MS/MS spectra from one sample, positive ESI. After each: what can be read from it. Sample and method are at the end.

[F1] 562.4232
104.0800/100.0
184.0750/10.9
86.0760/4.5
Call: Best ion formula, uncertain: C30H61NO6P+. Some main peaks are unassigned, so the spectrum may be mixed. It comes off at 18.2 min.

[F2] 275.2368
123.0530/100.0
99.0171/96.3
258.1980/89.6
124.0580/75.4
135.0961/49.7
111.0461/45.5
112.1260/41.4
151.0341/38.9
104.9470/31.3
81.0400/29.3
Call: Best ion formula, uncertain: C19H31O+. Some main peaks are unassigned, so the spectrum may be mixed. It comes off at 18.1 min.

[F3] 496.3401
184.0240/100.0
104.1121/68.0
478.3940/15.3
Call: The ion is C24H51NO7P+. It comes off at 18.2 min.

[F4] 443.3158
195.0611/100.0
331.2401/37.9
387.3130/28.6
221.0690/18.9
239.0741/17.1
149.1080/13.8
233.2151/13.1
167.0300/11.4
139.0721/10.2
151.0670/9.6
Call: Best ion formula, uncertain: C28H43O4+. A better scan would help confirm this. Some main peaks are unassigned, so the spectrum may be mixed. It comes off at 18.2 min.

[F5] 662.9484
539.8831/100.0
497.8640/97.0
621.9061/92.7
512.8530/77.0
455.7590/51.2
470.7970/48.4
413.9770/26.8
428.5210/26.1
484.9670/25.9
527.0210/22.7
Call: Likely inorganic or metal-containing ion. Confidence 0.65. It comes off at 18.2 min.

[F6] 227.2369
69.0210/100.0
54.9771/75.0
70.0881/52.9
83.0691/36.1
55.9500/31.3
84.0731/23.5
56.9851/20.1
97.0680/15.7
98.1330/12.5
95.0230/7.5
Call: The ion is C15H31O+. A better scan would help confirm this. Some main peaks are unassigned, so the spectrum may be mixed. It comes off at 18.2 min.

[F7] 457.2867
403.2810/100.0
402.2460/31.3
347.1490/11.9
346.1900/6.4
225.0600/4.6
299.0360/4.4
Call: Best ion formula, uncertain: C28H42O3P+. A better scan would help confirm this. Some main peaks are unassigned, so the spectrum may be mixed. It comes off at 18.2 min.

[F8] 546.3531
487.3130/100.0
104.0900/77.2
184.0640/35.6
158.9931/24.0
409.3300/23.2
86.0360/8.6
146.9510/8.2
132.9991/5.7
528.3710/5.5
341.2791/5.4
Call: Best ion formula, uncertain: C26H54NNaO7P+. Class: Glycerophospholipids. Confidence 0.85. It comes off at 18.1 min.
Assigned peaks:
- m/z 487.3130 C24H49NaO6P+
- m/z 409.3300 C25H45O4+

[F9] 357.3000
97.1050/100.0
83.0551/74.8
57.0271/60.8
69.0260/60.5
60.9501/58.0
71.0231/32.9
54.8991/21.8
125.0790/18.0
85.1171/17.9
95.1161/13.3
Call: Best ion formula, uncertain: C21H41O4+. Some main peaks are unassigned, so the spectrum may be mixed. It comes off at 18.2 min.

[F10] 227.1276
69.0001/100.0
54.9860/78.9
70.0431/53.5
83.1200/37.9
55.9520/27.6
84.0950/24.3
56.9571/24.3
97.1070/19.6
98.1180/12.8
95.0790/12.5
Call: The ion is C12H19O4+. A better scan would help confirm this. Some main peaks are unassigned, so the spectrum may be mixed. It comes off at 18.1 min.

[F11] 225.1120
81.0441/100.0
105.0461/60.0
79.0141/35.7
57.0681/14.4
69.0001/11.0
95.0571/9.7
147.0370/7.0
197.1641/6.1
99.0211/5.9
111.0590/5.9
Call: Best ion formula, uncertain: C12H17O4+. A better scan would help confirm this. It comes off at 18.1 min.

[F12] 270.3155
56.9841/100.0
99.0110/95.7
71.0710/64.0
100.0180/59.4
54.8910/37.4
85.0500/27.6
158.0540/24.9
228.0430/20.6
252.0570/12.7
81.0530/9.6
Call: Best ion formula, uncertain: C18H40N+. Some main peaks are unassigned, so the spectrum may be mixed. It comes off at 18.2 min.

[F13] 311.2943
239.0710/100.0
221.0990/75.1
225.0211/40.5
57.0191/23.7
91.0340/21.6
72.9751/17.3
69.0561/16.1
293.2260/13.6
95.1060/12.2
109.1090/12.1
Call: Best ion formula, uncertain: C20H39O2+. Some main peaks are unassigned, so the spectrum may be mixed. It comes off at 18.1 min.

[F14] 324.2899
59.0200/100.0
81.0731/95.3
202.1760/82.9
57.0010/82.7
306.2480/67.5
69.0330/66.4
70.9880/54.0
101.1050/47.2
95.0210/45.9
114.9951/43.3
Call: Best ion formula, uncertain: C20H38NO2+. It comes off at 18.2 min.

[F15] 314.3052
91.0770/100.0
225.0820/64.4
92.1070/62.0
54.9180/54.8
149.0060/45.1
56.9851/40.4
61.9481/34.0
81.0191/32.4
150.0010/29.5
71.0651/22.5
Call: Best ion formula, uncertain: C19H40NO2+. Some main peaks are unassigned, so the spectrum may be mixed. It comes off at 18.1 min.

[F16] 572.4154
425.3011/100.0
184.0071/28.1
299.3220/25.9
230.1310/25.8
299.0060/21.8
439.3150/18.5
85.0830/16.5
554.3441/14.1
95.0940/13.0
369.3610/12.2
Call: The ion is C31H58NO8+. A better scan would help confirm this. It comes off at 18.1 min.

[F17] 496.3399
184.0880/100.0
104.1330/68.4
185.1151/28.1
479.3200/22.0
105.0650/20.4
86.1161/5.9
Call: The ion is C24H51NO7P+. A better scan would help confirm this. It comes off at 18.2 min.

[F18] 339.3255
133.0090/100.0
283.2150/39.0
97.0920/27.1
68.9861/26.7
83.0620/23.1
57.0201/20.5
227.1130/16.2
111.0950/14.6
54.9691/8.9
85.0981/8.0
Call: The ion is C22H43O2+. A better scan would help confirm this. Some main peaks are unassigned, so the spectrum may be mixed. It comes off at 18.1 min.

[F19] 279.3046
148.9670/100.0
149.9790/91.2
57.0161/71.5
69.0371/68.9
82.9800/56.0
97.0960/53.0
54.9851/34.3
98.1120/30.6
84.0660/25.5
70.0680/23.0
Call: The ion is C20H39+. A better scan would help confirm this. Some main peaks are unassigned, so the spectrum may be mixed. It comes off at 18.2 min.

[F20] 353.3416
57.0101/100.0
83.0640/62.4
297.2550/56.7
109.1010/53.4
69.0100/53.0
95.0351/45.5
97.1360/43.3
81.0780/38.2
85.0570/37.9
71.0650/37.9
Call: Unassigned. It comes off at 18.2 min.

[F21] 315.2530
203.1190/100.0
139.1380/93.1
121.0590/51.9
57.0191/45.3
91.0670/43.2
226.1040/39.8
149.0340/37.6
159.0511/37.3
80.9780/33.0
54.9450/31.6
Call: Best ion formula, uncertain: C18H35O4+. Some main peaks are unassigned, so the spectrum may be mixed. It comes off at 18.2 min.

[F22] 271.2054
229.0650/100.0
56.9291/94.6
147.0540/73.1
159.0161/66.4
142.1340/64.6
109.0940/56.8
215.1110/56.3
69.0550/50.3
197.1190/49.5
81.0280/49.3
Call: No confident match or formula. It comes off at 18.1 min.

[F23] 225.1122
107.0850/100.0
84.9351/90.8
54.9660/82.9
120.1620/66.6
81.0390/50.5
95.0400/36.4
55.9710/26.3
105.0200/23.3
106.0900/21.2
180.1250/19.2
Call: Best ion formula, uncertain: C12H17O4+. Some main peaks are unassigned, so the spectrum may be mixed. It comes off at 18.2 min.

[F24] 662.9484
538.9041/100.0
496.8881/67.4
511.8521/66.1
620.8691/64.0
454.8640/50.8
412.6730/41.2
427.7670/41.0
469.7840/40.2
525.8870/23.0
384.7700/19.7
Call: Likely inorganic or metal-containing ion. Confidence 0.65. It comes off at 18.2 min.

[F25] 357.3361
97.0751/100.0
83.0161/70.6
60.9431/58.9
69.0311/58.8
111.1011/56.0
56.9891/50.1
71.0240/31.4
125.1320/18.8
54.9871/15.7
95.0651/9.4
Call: The ion is C22H45O3+. A better scan would help confirm this. Some main peaks are unassigned, so the spectrum may be mixed. It comes off at 18.1 min.

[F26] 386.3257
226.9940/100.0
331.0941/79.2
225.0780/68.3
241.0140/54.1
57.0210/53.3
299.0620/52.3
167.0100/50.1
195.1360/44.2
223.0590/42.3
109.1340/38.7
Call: Likely siloxane background ion. A better scan would help confirm this. Confidence 0.93. It comes off at 18.1 min.

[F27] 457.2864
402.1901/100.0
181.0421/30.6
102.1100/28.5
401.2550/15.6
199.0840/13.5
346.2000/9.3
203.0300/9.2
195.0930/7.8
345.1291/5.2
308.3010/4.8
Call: Best ion formula, uncertain: C28H42O3P+. A better scan would help confirm this. Some main peaks are unassigned, so the spectrum may be mixed. It comes off at 18.1 min.

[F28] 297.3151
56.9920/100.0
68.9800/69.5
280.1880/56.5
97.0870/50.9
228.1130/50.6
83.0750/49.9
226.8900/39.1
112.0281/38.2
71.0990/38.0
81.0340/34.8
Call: The ion is C20H41O+. A better scan would help confirm this. Some main peaks are unassigned, so the spectrum may be mixed. It comes off at 18.2 min.

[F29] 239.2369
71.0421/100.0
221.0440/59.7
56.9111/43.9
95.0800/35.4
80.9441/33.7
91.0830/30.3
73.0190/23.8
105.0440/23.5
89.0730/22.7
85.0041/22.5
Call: The ion is C16H31O+. A better scan would help confirm this. Some main peaks are unassigned, so the spectrum may be mixed. It comes off at 18.2 min.

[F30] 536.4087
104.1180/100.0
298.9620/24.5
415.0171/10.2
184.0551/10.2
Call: Best ion formula, uncertain: C28H59NO6P+. A better scan would help confirm this. Some main peaks are unassigned, so the spectrum may be mixed. It comes off at 18.2 min.

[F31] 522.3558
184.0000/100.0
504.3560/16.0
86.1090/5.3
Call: Best ion formula, uncertain: C26H53NO7P+. Confidence 0.62. It comes off at 18.2 min.
Assigned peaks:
- m/z 184.0000 C3H7NO6P+

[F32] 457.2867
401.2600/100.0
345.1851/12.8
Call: Best ion formula, uncertain: C28H42O3P+. A better scan would help confirm this. Confidence 0.69. It comes off at 18.1 min.
Possible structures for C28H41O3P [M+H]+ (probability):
- 17% CC(C)(C)c1cc(C(C)(C)C)c2op(O)oc3c(C(C)(C)C)cc(C(C)(C)C)cc3c2c1
- 83% something else

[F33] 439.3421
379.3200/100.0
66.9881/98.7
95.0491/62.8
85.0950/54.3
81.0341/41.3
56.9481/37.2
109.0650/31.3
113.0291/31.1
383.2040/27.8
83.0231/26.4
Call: Best ion formula, uncertain: C26H47O5+. It comes off at 18.2 min.

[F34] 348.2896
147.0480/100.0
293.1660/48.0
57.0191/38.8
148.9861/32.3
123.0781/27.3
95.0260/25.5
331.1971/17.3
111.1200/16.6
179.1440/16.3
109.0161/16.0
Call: Best ion formula, uncertain: C22H38NO2+. Some main peaks are unassigned, so the spectrum may be mixed. It comes off at 18.1 min.

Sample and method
Organism: Homo sapiens
Mass spectrometer: Orbitrap Eclipse
Material: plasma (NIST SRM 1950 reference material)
Method: MS/MS in quadrupole linear ion trap
Data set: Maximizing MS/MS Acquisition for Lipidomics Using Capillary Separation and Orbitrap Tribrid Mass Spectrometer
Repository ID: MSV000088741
